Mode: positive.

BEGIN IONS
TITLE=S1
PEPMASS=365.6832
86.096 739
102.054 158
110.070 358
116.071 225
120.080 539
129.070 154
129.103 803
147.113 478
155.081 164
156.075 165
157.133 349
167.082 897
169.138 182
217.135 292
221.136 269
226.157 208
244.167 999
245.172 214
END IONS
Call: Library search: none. No formula scored well. By mass alone: 129.103 C6H13N2O+, 129.070 C10H9+, 120.080 C8H10N+, 116.071 C5H10NO2+, 102.054 C4H8NO2+, 86.096 C5H12N+. RT 146 s.

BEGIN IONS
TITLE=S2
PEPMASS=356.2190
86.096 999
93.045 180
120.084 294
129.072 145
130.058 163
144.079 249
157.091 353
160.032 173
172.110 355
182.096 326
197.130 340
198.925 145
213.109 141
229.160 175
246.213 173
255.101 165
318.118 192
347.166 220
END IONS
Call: Ion formula probably C17H30N3O5+. A better scan would help confirm this. Much of the strong signal is not assigned to this ion. RT 178 s.

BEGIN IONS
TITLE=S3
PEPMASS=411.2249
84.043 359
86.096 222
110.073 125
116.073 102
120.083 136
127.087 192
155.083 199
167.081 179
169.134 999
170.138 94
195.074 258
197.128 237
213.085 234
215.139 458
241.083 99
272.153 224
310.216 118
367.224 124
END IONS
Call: Ion formula probably C19H31N4O6+. RT 176 s.
Fragment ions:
84.043 C4H6NO+
86.096 C5H12N+
127.087 C6H11N2O+
167.081 C8H11N2O2+
169.134 C9H17N2O+
197.128 C10H17N2O2+
215.139 C10H19N2O3+
241.083 C10H13N2O5+
272.153 C16H20N2O2+•

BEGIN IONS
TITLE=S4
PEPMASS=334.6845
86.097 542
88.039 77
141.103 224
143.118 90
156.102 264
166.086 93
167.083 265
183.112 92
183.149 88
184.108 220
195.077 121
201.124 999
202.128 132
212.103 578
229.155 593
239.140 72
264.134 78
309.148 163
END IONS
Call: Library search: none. No formula scored well. By mass alone: 88.039 C3H6NO2+, 86.097 C5H12N+. RT 157 s.

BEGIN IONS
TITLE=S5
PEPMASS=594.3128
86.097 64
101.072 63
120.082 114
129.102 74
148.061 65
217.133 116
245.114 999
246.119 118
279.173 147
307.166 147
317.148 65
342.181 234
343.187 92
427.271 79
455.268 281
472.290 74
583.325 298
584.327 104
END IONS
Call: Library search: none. No formula scored well. By mass alone: 120.082 C8H10N+, 101.072 C4H9N2O+, 86.097 C5H12N+. RT 170 s.

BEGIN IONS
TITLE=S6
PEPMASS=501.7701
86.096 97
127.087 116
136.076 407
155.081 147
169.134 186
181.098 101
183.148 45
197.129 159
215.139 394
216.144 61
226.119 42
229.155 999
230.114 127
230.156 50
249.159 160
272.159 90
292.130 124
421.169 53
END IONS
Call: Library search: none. No formula scored well. By mass alone: 169.134 C9H17N2O+, 136.076 C8H10NO+, 127.087 C6H11N2O+, 86.096 C5H12N+. RT 162 s.

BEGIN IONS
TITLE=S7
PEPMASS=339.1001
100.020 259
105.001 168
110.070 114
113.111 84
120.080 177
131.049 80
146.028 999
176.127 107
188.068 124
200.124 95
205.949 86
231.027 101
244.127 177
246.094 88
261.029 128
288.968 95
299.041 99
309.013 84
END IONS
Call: C15H19N2O5S+; most likely C15H18N2O5S as [M+H]+. No structure assigned. A better scan would help confirm this. RT 177 s.
Fragment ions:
105.001 C3H5O2S+
120.080 C8H10N+
131.049 C9H7O+
146.028 C5H8NO2S+
246.094 C14H16NOS+

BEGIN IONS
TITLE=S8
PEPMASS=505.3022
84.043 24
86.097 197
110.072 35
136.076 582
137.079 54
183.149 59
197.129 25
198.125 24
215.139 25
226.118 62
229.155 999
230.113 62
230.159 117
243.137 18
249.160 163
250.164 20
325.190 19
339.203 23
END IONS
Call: Tentatively CCC(C)C(NC(=O)C1CCCN1C(=O)C(NC(=O)C(N)Cc1ccc(O)cc1)C(C)CC)C(=O)O or a related isomer (C26H40N4O6, [M+H]+). RT 163 s.
Fragment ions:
86.097 C5H12N+
136.076 C8H10NO+
183.149 C10H19N2O+
226.118 C10H16N3O3+
229.155 C11H21N2O3+
230.113 C9H16N3O4+
249.160 C14H21N2O2+
Structure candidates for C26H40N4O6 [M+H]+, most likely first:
CCC(C)C(NC(=O)C1CCCN1C(=O)C(NC(=O)C(N)Cc1ccc(O)cc1)C(C)CC)C(=O)O: 0.38
CCC(C)C(NC(=O)C1CCCN1C(=O)C(CC(C)C)NC(=O)C(N)Cc1ccc(O)cc1)C(=O)O (in silico): 0.03
CCC(C)C(NC(=O)C(N)Cc1ccc(O)cc1)C(=O)N1CCCC1C(=O)NC(CC(C)C)C(=O)O (in silico): 0.03
something else: 0.56

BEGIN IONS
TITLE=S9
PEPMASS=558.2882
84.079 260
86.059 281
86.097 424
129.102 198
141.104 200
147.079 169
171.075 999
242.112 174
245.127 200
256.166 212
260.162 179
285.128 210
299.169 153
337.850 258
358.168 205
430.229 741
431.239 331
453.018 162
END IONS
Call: C23H40N7O9+; most likely C23H39N7O9 as [M+H]+. No structure assigned. A better scan would help confirm this. RT 130 s.
Fragment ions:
86.097 C5H12N+
129.102 C6H13N2O+
147.079 C8H9N3+•
171.075 C5H9N5O2+•
242.112 C10H16N3O4+
256.166 C12H22N3O3+
260.162 C12H18N7+
358.168 C9H24N7O8+
430.229 C18H32N5O7+

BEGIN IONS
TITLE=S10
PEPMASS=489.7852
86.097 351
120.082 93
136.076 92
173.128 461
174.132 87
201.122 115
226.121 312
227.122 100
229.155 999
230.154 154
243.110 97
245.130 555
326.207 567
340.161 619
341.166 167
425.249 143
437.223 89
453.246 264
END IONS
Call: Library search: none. No formula scored well. By mass alone: 136.076 C8H10NO+, 86.097 C5H12N+. RT 169 s.

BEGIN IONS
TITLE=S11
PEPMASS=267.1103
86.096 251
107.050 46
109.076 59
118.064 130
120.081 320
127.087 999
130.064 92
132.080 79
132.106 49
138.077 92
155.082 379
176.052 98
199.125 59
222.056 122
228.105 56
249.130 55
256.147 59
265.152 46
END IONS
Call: Ion formula probably C11H15N4O4+. A better scan would help confirm this. RT 170 s.
Fragment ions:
86.096 C5H12N+
107.050 C7H7O+
109.076 C6H9N2+
120.081 C8H10N+
127.087 C6H11N2O+
132.080 C9H10N+
155.082 C7H11N2O2+

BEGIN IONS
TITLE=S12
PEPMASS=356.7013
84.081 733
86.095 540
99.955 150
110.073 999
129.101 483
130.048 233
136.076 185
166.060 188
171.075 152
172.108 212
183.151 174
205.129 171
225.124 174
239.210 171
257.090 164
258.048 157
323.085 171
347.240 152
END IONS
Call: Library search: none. No formula scored well. By mass alone: 136.076 C8H10NO+, 84.081 C5H10N+. RT 131 s.

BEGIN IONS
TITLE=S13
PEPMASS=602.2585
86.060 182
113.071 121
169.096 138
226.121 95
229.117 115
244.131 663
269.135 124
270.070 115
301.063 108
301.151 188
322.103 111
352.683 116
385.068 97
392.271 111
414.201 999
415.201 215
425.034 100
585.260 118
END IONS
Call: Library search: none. No formula scored well. By mass alone: 113.071 C5H9N2O+, 86.060 C4H8NO+. RT 131 s.

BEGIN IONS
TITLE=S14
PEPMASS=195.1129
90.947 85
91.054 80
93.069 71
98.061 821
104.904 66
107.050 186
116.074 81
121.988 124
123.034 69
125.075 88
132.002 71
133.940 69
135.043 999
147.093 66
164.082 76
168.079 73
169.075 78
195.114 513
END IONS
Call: Composition C10H15N2O2+; not identified further. A better scan would help confirm this. RT 128 s.
Fragment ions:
91.054 C7H7+
93.069 C7H9+
107.050 C7H7O+
135.043 C8H7O2+
195.114 precursor

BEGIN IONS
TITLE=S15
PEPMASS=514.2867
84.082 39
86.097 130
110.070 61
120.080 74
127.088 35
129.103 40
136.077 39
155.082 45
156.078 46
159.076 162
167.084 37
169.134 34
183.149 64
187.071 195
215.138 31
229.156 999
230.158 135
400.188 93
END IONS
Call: C23H40N5O8+; most likely C23H39N5O8 as [M+H]+. No structure assigned. RT 155 s.
Fragment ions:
86.097 C5H12N+
110.070 C5H8N3+
120.080 C8H10N+
155.082 C7H11N2O2+
159.076 C6H11N2O3+
183.149 C10H19N2O+
187.071 C7H11N2O4+
229.156 C14H19N3+•
400.188 C21H26N3O5+

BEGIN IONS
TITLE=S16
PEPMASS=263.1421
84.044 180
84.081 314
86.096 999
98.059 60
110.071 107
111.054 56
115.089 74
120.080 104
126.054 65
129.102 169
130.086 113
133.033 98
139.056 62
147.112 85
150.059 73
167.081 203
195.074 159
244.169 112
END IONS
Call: Tentatively H-Ile-Met-OH, CCC(C)C(N)C(=O)NC(CCSC)C(=O)O or a related isomer (C11H22N2O3S, [M+H]+). Likely class: Carboxylic acids and derivatives. RT 130 s.
Fragment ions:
84.044 C4H6NO+
84.081 C5H10N+
86.096 C5H12N+
120.080 C8H10N+
126.054 C6H8NO2+
129.102 C6H13N2O+
130.086 C6H12NO2+
147.112 C6H15N2O2+
150.059 C5H12NO2S+
167.081 C8H11N2O2+
Structure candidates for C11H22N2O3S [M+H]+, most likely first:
Leu-met, CSCCC(NC(=O)C(N)CC(C)C)C(=O)O: 0.17
H-Ile-Met-OH, CCC(C)C(N)C(=O)NC(CCSC)C(=O)O: 0.06
something else: 0.77

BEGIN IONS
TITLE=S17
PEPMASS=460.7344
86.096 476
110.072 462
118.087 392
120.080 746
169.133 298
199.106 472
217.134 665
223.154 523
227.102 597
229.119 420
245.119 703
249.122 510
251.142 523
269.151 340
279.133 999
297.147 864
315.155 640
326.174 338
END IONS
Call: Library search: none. No formula scored well. By mass alone: 120.080 C8H10N+, 118.087 C5H12NO2+, 86.096 C5H12N+. RT 165 s.

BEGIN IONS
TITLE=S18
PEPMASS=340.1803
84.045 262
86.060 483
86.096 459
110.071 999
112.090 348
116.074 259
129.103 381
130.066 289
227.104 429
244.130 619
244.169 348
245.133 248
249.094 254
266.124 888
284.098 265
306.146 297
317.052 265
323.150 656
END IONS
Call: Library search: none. No formula scored well. By mass alone: 130.066 C9H8N+, 129.103 C6H13N2O+, 86.096 C5H12N+, 86.060 C4H8NO+, 84.045 C4H6NO+. RT 130 s.

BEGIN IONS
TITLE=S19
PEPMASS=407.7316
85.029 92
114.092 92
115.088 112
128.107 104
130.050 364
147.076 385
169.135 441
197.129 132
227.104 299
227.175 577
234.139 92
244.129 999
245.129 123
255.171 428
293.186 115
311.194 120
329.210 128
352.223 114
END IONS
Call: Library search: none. No formula scored well. By mass alone: 147.076 C5H11N2O3+, 130.050 C5H8NO3+, 85.029 C4H5O2+. RT 171 s.

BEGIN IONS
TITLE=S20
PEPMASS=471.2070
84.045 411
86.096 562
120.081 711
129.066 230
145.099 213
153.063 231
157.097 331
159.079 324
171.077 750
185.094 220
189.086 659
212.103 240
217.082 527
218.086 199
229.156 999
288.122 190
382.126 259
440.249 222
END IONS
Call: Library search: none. No formula scored well. By mass alone: 129.066 C5H9N2O2+, 120.081 C8H10N+, 86.096 C5H12N+, 84.045 C4H6NO+. RT 173 s.

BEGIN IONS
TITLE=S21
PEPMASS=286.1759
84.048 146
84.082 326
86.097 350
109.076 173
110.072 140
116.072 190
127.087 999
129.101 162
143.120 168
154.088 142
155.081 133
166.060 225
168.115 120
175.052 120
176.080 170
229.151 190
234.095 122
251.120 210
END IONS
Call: Ion formula probably C13H24N3O4+. RT 127 s.

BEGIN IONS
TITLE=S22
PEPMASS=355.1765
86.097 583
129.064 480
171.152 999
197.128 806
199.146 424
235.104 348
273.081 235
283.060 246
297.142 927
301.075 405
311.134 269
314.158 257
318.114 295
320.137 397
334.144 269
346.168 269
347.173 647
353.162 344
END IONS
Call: Ion formula probably C19H23N4O3+. A better scan would help confirm this. Much of the strong signal is not assigned to this ion. RT 175 s.

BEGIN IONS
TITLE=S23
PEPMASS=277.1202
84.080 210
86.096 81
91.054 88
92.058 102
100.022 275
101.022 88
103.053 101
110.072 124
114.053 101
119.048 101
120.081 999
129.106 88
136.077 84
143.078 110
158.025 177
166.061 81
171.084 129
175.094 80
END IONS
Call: C14H17N2O4+; most likely C14H16N2O4 as [M+H]+. No structure assigned. A better scan would help confirm this. RT 126 s.
Fragment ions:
84.080 C5H10N+
86.096 C5H12N+
91.054 C7H7+
120.081 C8H10N+

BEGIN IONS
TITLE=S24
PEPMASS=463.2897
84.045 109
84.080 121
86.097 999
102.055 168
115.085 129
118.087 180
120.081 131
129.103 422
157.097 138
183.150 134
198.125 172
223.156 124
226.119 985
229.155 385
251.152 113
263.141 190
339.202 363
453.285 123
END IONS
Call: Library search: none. No formula scored well. By mass alone: 129.103 C6H13N2O+, 120.081 C8H10N+, 118.087 C5H12NO2+, 102.055 C4H8NO2+, 86.097 C5H12N+, 84.080 C5H10N+, 84.045 C4H6NO+. RT 158 s.

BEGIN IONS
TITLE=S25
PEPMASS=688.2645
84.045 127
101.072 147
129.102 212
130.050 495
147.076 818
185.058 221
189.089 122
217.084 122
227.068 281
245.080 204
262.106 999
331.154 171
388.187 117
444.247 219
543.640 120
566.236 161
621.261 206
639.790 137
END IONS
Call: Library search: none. No formula scored well. By mass alone: 147.076 C5H11N2O3+, 130.050 C5H8NO3+, 84.045 C4H6NO+. RT 128 s.

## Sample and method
Source: Fusobacterium periodonticum
Acquired on: maXis
Study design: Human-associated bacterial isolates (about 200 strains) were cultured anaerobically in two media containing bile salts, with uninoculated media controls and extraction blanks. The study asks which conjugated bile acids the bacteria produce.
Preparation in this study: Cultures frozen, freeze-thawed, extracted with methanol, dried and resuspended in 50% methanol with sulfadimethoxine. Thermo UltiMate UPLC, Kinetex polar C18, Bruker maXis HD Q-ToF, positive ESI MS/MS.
Sample: extract: methanol; medium: reinforced clostridial medium with bile salts; strain: Fusobacterium periodonticum 1_A_54/D10; method: polar C18 reverse phase, positive ESI, maXis Q-ToF; material: bacterial culture; time: 72 h anaerobic incubation
Project: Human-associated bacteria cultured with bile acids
